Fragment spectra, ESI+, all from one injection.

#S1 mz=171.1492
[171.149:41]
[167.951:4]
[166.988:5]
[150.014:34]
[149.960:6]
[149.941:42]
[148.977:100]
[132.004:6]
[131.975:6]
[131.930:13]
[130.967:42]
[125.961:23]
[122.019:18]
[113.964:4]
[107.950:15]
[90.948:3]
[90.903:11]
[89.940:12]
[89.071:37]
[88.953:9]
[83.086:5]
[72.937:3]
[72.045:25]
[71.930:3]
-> Ion formula probably C9H19N2O+. A better scan would help confirm this. Much of the strong signal is not assigned to this ion. RT 476 s.

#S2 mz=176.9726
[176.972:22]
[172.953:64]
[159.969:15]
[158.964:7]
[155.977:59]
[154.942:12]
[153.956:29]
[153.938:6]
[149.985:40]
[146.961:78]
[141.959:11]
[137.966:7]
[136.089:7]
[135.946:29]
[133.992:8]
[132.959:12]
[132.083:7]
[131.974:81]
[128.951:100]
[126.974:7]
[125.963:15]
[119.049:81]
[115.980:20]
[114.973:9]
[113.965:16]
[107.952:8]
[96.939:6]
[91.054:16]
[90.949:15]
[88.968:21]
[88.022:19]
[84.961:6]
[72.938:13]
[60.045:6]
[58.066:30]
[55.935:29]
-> Likely inorganic or metal-containing ion. RT 477 s.

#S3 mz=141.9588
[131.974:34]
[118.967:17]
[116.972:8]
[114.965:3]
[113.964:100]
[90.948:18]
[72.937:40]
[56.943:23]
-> Likely inorganic or metal-containing ion. RT 470 s.

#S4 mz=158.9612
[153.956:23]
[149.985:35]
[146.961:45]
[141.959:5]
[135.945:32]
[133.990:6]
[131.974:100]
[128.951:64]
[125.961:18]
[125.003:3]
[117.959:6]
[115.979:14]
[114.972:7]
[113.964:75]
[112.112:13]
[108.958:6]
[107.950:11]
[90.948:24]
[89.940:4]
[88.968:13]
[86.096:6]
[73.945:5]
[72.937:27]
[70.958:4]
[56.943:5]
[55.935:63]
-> Likely inorganic or metal-containing ion. RT 476 s.

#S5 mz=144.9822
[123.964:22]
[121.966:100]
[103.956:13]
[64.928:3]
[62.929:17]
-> Likely inorganic or metal-containing ion. RT 463 s.

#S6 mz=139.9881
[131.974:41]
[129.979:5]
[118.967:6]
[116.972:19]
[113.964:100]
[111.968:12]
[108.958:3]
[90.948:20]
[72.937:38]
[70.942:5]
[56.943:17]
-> Likely inorganic or metal-containing ion. RT 477 s.

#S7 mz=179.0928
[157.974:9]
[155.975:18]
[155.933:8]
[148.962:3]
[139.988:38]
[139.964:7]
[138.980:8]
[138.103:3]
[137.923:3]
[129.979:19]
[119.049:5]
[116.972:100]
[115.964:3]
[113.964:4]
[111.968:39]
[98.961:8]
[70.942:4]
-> Ion formula C8H11N4O+; adduct and structure open. A better scan would help confirm this. Much of the strong signal is not assigned to this ion. RT 467 s.

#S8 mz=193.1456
[193.145:47] = precursor
[177.113:79]
[176.121:23]
[175.098:24]
[153.113:54] = C7H13N4+ (C3H4 lost)
[152.120:42]
[152.083:19]
[151.098:91] = C7H11N4+ (C3H6 lost)
[150.103:51] = C8H12N3+ (C2H5N lost)
[150.067:19]
[149.082:46] = C7H9N4+ (C3H8 lost)
[138.103:21] = C7H12N3+ (C3H5N lost)
[136.087:100] = C7H10N3+ (C3H7N lost)
[135.093:20]
[134.071:33] = C7H8N3+ (C3H9N lost)
[125.084:29]
[124.087:49] = C6H10N3+ (C4H7N lost)
[123.092:19] = C7H11N2+ (C3H6N2 lost)
[123.067:19] = C5H7N4+ (C5H10 lost)
[122.071:32] = C6H8N3+ (C4H9N lost)
[112.087:94] = C5H10N3+ (C5H7N lost)
[111.092:83] = C6H11N2+ (C4H6N2 lost)
[111.080:30]
[110.071:100] = C5H8N3+ (C5H9N lost)
[109.076:51] = C6H9N2+ (C4H8N2 lost)
[108.056:17] = C5H6N3+ (C5H11N lost)
[98.071:22] = C4H8N3+ (C6H9N lost)
[97.076:41] = C5H9N2+ (C5H8N2 lost)
[95.060:43] = C5H7N2+ (C5H10N2 lost)
[85.076:41] = C4H9N2+
[83.060:47] = C4H7N2+
[81.045:24] = C4H5N2+
[70.065:34] = C4H8N+
[68.050:29] = C4H6N+
[59.061:36] = C2H7N2+
[56.050:28] = C3H6N+
-> Ion formula probably C10H17N4+. This spectrum alone may not be enough to confirm it. RT 460 s.

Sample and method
Species: Mus musculus
Mass spectrometer: Q-Exactive
Study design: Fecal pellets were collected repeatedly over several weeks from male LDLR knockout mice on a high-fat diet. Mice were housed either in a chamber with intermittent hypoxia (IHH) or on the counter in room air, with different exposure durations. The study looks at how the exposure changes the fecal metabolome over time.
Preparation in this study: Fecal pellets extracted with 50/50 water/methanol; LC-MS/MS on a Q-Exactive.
Time: collection 10
Cage: 7
Material: feces
Latitude and longitude as deposited: 32.84 N, 117.26 W
Genotype: LDLR knockout
Medium: high-fat diet
Extract: 50/50 water/methanol
Dose: 6 weeks
Treatment: room air control
Setting: On counter
Study: Mouse Fecal Metabolites
